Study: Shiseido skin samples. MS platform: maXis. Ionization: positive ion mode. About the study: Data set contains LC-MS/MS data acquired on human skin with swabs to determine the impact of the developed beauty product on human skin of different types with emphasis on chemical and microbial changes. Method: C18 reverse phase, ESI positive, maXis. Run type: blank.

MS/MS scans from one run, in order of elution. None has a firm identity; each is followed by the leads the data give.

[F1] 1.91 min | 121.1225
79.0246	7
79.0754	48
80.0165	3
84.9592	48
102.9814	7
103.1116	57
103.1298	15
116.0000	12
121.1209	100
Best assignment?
Neutral losses: H2O to 103.1116, C3H6 to 79.0754. Small ions: 103.1116 C6H15O+. Formula: undetermined. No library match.

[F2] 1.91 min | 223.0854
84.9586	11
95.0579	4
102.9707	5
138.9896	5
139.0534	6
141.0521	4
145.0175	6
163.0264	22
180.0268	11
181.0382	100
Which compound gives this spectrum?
Reads as metal adduct ion. Estimated probability 0.83.

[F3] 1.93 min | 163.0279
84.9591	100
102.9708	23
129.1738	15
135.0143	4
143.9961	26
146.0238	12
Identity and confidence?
Reads as inorganic or metal-containing ion. Estimated probability 0.80.

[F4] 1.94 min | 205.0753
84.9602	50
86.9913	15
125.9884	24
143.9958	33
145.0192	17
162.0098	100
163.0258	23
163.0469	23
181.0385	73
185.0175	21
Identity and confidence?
Reads as metal adduct ion. A better scan would help confirm this. Estimated probability 0.78.

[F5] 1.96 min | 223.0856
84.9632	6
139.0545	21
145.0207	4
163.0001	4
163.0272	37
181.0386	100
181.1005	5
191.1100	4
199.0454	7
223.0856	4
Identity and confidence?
Reads as metal adduct ion. Estimated probability 0.83.

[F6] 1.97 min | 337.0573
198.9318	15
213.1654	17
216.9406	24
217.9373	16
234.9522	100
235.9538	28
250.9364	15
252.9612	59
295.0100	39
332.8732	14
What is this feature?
Reads as inorganic or metal-containing ion. A better scan would help confirm this. Estimated probability 0.69.

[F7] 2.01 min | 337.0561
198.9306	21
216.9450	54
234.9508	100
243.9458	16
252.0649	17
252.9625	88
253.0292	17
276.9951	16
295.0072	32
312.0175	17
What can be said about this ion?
Reads as inorganic or metal-containing ion. A better scan would help confirm this. Estimated probability 0.77.

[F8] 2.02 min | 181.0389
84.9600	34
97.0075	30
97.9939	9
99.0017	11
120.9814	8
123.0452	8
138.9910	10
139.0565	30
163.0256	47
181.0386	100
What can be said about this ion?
Probably not a sample metabolite as such: calcium adduct ion, CaC5H12NO2Na+. Estimated probability 0.79.

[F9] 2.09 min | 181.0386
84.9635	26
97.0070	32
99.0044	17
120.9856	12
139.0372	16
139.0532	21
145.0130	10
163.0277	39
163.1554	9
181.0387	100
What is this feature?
Probably not a sample metabolite as such: calcium adduct ion, CaC5H12NO2Na+. Estimated probability 0.79.

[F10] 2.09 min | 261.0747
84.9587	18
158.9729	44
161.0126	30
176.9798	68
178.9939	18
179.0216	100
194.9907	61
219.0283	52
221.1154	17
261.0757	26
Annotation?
Reads as metal adduct ion. A better scan would help confirm this. Estimated probability 0.69.

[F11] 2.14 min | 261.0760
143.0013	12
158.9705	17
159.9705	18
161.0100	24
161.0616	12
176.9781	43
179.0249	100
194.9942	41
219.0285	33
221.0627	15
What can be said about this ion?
Reads as metal adduct ion. A better scan would help confirm this. Estimated probability 0.67.

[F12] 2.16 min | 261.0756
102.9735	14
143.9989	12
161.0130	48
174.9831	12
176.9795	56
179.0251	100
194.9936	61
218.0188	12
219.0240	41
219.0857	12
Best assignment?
Reads as metal adduct ion. Estimated probability 0.70.

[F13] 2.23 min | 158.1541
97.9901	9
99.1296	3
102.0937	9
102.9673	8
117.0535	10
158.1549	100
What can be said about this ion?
Ion formula probably C9H20NO+.

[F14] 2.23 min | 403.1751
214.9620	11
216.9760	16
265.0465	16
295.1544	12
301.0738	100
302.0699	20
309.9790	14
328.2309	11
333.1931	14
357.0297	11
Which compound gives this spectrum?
Ion formula probably C22H27O7+.

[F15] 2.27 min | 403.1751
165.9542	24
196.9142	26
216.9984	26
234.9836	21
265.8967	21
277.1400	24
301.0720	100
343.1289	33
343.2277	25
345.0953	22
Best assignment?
Ion formula probably C22H27O7+. Some main peaks are unassigned, so the spectrum may be mixed.

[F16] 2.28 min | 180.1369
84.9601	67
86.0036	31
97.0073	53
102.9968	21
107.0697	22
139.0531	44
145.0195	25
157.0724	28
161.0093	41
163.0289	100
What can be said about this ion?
Small ions: 107.0697 C4H11O3+. Formula: undetermined. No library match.

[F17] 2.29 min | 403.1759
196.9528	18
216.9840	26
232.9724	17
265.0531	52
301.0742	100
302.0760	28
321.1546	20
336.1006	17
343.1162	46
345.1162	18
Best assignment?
Ion formula probably C22H27O7+. Some main peaks are unassigned, so the spectrum may be mixed.

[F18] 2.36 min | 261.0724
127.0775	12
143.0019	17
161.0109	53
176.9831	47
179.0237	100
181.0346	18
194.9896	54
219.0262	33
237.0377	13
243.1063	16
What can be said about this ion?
Reads as metal adduct ion. Estimated probability 0.70.

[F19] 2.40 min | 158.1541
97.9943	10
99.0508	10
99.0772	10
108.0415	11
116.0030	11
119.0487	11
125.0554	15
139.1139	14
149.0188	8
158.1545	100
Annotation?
Ion formula probably C9H20NO+. A better scan would help confirm this.

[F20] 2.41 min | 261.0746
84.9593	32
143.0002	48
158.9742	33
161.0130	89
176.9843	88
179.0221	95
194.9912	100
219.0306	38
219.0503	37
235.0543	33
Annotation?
Reads as metal adduct ion. A better scan would help confirm this. Estimated probability 0.68.

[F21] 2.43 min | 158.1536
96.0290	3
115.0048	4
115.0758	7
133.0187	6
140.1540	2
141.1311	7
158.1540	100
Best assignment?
Ion formula probably C9H20NO+. A better scan would help confirm this.

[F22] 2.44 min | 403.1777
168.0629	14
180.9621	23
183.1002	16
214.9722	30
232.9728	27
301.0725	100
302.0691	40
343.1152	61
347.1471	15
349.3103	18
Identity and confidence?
Ion formula probably C22H27O7+. A better scan would help confirm this.

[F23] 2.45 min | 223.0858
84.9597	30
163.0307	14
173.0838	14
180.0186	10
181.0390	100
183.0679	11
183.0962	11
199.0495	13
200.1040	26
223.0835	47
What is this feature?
Reads as metal adduct ion. A better scan would help confirm this. Estimated probability 0.81.

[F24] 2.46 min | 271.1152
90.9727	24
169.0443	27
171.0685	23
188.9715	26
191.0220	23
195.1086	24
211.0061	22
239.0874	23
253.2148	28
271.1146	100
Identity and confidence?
Neutral losses: CH4O to 239.0874. Formula: undetermined. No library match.

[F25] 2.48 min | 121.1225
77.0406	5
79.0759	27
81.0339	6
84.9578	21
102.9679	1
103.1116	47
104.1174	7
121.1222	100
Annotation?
Neutral losses: H2O to 103.1116, C3H6 to 79.0759. Small ions: 103.1116 C6H15O+. Formula: undetermined. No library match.

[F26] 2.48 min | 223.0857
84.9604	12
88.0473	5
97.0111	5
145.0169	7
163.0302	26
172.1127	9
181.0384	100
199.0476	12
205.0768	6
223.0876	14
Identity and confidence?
Reads as metal adduct ion. Estimated probability 0.83.

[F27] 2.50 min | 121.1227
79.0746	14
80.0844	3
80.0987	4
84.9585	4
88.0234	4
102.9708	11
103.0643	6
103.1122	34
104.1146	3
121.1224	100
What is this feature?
Neutral losses: H2O to 103.1122, C3H6 to 79.0746. Small ions: 103.1122 C6H15O+. Formula: undetermined. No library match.

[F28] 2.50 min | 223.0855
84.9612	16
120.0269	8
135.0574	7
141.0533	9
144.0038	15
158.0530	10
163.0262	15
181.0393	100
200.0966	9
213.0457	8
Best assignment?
Reads as metal adduct ion. A better scan would help confirm this. Estimated probability 0.81.

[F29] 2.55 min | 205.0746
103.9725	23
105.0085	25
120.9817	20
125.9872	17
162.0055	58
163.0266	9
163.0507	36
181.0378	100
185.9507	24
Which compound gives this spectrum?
Reads as metal adduct ion. A better scan would help confirm this. Estimated probability 0.81.

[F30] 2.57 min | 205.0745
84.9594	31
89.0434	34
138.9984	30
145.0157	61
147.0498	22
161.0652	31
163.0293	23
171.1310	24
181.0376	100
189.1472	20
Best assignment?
Reads as metal adduct ion. A better scan would help confirm this. Estimated probability 0.81.

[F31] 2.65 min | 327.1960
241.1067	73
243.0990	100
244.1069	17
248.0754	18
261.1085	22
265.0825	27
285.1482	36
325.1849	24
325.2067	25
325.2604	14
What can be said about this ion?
Neutral losses: C3H6 to 285.1482. Formula: undetermined. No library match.

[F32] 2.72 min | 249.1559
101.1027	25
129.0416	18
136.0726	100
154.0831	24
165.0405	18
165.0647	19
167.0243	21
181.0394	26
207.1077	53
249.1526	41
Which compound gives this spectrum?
Neutral losses: C3H6 to 207.1077. Formula: undetermined. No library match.

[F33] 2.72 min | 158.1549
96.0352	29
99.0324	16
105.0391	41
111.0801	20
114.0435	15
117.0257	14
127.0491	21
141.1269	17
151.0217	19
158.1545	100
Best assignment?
Ion formula probably C9H20NO+. A better scan would help confirm this. Some main peaks are unassigned, so the spectrum may be mixed.

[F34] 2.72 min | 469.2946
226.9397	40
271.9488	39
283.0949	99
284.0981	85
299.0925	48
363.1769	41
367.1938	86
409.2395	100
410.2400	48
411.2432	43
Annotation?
Ion formula probably C29H41O5+. Some main peaks are unassigned, so the spectrum may be mixed.
